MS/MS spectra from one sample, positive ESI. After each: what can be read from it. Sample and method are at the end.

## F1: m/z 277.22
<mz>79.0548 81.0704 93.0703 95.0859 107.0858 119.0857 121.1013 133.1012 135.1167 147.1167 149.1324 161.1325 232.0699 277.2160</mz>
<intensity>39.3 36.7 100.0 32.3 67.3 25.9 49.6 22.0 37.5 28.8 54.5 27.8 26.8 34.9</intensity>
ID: No confident formula. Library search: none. Retention 295 s.

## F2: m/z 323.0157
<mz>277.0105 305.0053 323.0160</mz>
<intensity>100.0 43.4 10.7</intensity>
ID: Ion formula probably C15H11Cl2N2O2+. What was isolated is the M+2 isotope of that ion. Retention 295 s.

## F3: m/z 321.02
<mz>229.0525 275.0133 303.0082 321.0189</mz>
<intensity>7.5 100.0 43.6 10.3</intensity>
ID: No confident formula. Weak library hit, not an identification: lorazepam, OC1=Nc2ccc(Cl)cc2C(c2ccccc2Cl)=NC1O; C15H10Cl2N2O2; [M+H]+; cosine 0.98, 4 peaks. Retention 296 s.

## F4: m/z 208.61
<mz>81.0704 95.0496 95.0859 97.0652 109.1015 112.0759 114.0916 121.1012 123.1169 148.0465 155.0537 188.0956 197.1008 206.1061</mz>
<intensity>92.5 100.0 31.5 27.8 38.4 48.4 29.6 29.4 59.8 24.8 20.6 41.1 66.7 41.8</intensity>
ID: No confident formula. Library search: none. Retention 296 s.

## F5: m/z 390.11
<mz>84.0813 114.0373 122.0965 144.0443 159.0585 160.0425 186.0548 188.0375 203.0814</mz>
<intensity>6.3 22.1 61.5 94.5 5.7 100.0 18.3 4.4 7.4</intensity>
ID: By mass alone: 122.0965 C8H12N+, 84.0813 C5H10N+. No confident formula. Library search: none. Retention 296 s.

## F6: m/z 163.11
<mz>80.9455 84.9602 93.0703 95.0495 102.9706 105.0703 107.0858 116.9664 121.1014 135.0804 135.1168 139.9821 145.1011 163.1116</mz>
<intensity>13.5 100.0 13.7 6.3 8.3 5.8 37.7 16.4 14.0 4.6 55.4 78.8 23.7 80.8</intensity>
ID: By mass alone: 145.1011 C11H13+, 135.1168 C10H15+, 121.1014 C9H13+, 107.0858 C8H11+, 105.0703 C8H9+, 93.0703 C7H9+. No confident formula. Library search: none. Retention 297 s.

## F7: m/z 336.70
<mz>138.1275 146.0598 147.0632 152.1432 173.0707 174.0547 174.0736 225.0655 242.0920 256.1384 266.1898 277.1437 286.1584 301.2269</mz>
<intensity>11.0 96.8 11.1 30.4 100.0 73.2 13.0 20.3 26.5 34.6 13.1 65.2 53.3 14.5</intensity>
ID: No confident formula. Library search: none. Retention 299 s.

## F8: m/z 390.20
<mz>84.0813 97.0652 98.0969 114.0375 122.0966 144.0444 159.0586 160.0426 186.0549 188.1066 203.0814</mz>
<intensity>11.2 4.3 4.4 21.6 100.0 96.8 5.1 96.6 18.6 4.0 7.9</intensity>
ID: By mass alone: 122.0966 C8H12N+, 84.0813 C5H10N+. No confident formula. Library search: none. Retention 300 s.

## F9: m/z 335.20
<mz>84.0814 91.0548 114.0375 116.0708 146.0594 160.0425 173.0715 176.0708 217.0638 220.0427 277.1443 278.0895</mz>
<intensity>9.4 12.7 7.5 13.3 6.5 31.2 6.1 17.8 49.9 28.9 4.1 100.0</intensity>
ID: By mass alone: 116.0708 C5H10NO2+, 91.0548 C7H7+, 84.0814 C5H10N+. No confident formula. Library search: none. Retention 301 s.

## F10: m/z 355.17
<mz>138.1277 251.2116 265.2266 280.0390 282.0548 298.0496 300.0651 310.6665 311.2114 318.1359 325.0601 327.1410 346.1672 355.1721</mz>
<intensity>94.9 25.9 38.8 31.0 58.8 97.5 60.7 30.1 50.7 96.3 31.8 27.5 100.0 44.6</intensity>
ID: Likely metal adduct ion. Retention 302 s.

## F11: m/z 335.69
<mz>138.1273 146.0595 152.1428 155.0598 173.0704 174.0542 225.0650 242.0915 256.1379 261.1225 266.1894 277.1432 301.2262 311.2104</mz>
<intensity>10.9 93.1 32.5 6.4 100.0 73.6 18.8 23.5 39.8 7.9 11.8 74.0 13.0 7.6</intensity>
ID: No confident formula. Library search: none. Retention 303 s.

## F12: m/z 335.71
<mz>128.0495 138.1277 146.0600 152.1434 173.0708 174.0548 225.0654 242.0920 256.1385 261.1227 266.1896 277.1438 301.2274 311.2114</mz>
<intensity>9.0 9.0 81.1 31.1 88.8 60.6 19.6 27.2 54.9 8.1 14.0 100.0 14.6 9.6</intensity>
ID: By mass alone: 128.0495 C9H6N+. No confident formula. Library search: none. Retention 304 s.

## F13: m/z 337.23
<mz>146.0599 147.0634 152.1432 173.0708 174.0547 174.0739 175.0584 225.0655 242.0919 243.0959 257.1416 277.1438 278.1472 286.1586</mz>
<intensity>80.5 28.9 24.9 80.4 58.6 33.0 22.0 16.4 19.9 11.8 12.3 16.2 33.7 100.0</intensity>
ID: By mass alone: 152.1432 C10H18N+. No confident formula. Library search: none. Retention 305 s.

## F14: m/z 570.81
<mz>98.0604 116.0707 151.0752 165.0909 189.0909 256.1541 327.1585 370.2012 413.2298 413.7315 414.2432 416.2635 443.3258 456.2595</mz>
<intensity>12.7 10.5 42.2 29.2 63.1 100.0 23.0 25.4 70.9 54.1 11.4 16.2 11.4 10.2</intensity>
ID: By mass alone: 116.0707 C5H10NO2+, 98.0604 C5H8NO+. No confident formula. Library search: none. Retention 305 s.

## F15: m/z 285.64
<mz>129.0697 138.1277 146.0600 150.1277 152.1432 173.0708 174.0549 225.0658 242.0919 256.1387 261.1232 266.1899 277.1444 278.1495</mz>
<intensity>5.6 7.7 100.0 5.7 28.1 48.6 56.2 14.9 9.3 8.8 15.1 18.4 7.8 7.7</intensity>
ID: No confident formula. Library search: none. Retention 305 s.

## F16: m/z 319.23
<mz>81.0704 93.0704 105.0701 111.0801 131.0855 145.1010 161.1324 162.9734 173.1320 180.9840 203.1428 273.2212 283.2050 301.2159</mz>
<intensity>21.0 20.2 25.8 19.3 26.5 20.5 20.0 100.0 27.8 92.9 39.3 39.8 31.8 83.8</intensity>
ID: By mass alone: 105.0701 C8H9+, 93.0704 C7H9+, 81.0704 C6H9+. No confident formula. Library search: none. Retention 306 s.

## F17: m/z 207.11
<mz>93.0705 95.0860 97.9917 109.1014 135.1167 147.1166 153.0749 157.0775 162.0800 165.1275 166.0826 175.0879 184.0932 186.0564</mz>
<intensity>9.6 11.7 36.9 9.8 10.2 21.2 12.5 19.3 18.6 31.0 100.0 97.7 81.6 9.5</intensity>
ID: By mass alone: 109.1014 C8H13+, 95.0860 C7H11+, 93.0705 C7H9+. No confident formula. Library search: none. Retention 306 s.

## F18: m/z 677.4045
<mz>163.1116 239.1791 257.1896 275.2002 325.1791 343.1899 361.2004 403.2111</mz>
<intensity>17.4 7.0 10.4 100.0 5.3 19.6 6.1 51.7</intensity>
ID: No confident formula. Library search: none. Retention 307 s.

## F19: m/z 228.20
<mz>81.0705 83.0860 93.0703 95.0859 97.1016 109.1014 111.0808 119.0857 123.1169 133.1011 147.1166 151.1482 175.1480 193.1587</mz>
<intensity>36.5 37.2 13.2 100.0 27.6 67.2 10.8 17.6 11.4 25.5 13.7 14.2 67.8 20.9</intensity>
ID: No confident formula. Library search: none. Retention 307 s.

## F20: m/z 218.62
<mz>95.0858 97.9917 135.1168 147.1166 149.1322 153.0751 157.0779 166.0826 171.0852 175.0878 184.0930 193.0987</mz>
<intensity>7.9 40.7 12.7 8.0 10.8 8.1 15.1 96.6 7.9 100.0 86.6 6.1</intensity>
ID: No confident formula. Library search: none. Retention 308 s.

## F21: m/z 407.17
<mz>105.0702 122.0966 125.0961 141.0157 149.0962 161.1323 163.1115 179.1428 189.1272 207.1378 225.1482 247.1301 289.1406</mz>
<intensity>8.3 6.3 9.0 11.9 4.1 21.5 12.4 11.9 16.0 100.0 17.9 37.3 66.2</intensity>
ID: By mass alone: 161.1323 C12H17+, 122.0966 C8H12N+, 105.0702 C8H9+. No confident formula. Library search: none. Retention 308 s.

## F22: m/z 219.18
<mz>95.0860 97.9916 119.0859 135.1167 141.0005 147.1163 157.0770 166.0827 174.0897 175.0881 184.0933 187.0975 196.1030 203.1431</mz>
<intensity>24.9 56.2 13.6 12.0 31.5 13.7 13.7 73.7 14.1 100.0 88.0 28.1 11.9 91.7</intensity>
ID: No confident formula. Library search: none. Retention 308 s.

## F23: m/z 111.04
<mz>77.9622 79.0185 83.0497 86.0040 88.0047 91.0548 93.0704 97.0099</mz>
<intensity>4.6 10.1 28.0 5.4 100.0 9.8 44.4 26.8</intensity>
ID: No confident formula. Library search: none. Retention 309 s.

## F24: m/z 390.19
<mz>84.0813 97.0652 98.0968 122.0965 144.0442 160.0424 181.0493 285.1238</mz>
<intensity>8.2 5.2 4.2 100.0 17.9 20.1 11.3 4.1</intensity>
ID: By mass alone: 122.0965 C8H12N+, 97.0652 C6H9O+, 84.0813 C5H10N+. No confident formula. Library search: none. Retention 309 s.

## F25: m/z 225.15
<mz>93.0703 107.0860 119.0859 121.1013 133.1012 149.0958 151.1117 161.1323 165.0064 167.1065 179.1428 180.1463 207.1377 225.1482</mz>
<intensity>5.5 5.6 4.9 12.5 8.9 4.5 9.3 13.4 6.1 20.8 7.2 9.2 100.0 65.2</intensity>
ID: By mass alone: 161.1323 C12H17+, 133.1012 C10H13+, 121.1013 C9H13+, 107.0860 C8H11+, 93.0703 C7H9+. No confident formula. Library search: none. Retention 309 s.

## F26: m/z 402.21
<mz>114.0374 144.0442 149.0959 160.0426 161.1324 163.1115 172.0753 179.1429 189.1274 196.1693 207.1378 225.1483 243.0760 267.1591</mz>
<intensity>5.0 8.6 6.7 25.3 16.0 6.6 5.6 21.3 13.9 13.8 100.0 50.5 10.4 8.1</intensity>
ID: By mass alone: 161.1324 C12H17+. No confident formula. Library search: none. Retention 311 s.

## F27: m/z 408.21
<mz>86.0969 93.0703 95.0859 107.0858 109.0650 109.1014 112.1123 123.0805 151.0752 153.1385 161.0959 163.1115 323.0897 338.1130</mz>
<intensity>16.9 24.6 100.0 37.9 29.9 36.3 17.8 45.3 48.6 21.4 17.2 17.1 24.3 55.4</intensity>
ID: By mass alone: 153.1385 C9H17N2+, 112.1123 C7H14N+, 109.1014 C8H13+, 109.0650 C7H9O+, 107.0858 C8H11+, 95.0859 C7H11+, 93.0703 C7H9+, 86.0969 C5H12N+. No confident formula. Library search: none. Retention 311 s.

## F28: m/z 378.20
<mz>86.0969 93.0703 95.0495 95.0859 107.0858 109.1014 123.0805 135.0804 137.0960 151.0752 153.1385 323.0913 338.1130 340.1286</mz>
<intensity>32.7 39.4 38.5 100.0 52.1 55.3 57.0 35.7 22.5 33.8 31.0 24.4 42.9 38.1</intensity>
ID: By mass alone: 153.1385 C9H17N2+, 109.1014 C8H13+, 107.0858 C8H11+, 95.0859 C7H11+, 95.0495 C6H7O+, 93.0703 C7H9+, 86.0969 C5H12N+. No confident formula. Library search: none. Retention 312 s.

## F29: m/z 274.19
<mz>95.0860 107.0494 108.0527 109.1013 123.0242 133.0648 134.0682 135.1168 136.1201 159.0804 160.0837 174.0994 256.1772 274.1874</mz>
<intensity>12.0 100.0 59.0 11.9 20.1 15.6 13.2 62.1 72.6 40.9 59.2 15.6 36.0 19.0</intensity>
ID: By mass alone: 135.1168 C10H15+, 109.1013 C8H13+, 107.0494 C7H7O+, 95.0860 C7H11+. No confident formula. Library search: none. Retention 312 s.

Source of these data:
Acquired on: Q Exactive
Preparation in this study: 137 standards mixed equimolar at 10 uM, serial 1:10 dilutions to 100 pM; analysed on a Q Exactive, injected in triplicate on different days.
Dose: 10 uM
Material: mixture of 137 standard compounds
Method: Q Exactive
Run type: standard
Dataset: 137 Standarts QE No Background
